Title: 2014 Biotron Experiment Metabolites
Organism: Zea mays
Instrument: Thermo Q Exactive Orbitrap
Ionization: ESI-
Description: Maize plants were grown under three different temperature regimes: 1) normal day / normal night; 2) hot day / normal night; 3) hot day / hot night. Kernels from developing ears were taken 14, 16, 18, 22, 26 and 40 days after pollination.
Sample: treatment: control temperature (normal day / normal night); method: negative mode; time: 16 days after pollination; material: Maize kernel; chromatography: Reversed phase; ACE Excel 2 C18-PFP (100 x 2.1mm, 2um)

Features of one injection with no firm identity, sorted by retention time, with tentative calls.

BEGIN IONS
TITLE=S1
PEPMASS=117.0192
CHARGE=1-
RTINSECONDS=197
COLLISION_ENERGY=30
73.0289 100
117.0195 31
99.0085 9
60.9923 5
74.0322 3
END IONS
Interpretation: Small ions: 99.0085 C4H3O3-.

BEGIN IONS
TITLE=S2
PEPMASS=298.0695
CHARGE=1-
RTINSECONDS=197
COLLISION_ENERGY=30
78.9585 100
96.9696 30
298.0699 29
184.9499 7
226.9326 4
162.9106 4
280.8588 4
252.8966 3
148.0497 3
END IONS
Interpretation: Unassigned.

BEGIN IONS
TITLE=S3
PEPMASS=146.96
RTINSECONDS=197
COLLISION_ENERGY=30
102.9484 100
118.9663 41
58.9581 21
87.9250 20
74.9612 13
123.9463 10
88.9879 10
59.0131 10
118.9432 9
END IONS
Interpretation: Reads as inorganic or metal-containing ion. The spectrum may be mixed.

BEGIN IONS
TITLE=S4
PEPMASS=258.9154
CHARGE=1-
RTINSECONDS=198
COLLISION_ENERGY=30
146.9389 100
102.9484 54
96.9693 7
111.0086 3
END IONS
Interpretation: Reads as inorganic or metal-containing ion.

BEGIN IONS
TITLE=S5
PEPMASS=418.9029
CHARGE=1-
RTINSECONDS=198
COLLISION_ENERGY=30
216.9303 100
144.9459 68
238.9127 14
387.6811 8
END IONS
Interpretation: Reads as inorganic or metal-containing ion.

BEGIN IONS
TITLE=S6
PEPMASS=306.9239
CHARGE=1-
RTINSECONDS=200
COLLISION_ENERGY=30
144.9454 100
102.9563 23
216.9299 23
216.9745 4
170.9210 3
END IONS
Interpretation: Reads as inorganic or metal-containing ion.

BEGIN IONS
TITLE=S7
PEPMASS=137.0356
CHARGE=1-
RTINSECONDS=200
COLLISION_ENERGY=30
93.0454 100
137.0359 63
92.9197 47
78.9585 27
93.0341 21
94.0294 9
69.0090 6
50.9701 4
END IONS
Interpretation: Small ions: 94.0294 C5H4NO-, 93.0454 C5H5N2-, 93.0341 C6H5O-, 69.0090 C2HN2O-. Possible markers: 93.0341 (phenolate). The spectrum may be mixed.

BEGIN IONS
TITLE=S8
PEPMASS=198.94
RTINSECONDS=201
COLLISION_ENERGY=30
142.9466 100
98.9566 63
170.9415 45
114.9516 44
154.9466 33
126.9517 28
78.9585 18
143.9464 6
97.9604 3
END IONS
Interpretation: Reads as inorganic or metal-containing ion.

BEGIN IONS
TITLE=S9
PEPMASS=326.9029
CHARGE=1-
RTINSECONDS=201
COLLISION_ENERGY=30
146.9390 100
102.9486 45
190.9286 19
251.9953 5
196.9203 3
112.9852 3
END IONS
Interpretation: Reads as inorganic or metal-containing ion.

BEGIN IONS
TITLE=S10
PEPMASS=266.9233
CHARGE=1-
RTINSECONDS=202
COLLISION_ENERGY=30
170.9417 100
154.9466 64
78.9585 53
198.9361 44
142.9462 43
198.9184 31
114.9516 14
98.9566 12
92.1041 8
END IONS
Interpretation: Reads as inorganic or metal-containing ion.

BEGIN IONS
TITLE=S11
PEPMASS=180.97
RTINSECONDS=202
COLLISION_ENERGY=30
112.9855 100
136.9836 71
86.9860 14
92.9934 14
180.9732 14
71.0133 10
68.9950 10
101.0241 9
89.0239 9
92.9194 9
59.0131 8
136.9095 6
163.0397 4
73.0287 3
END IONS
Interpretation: Reads as inorganic or metal-containing ion.

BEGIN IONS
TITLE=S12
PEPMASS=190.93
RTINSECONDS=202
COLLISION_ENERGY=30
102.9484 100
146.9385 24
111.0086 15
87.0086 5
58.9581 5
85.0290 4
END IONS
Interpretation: Reads as inorganic or metal-containing ion.

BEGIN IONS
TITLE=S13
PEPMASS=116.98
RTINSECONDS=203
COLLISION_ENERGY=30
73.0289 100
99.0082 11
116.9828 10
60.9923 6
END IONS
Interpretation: Unassigned.

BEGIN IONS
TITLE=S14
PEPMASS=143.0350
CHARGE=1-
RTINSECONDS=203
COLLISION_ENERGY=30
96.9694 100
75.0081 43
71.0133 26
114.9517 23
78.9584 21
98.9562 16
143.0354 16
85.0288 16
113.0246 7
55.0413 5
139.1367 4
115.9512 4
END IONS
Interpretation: Small ions: 113.0246 C5H5O3-, 85.0288 C4H5O2-, 75.0081 C2H3O3-, 71.0133 C3H3O2-.

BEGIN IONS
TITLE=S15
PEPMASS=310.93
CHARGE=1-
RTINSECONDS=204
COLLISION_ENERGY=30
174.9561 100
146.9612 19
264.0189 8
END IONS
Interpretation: Reads as inorganic or metal-containing ion.

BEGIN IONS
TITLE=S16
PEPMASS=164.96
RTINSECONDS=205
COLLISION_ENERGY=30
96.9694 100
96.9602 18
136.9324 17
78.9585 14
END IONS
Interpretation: Reads as inorganic or metal-containing ion.
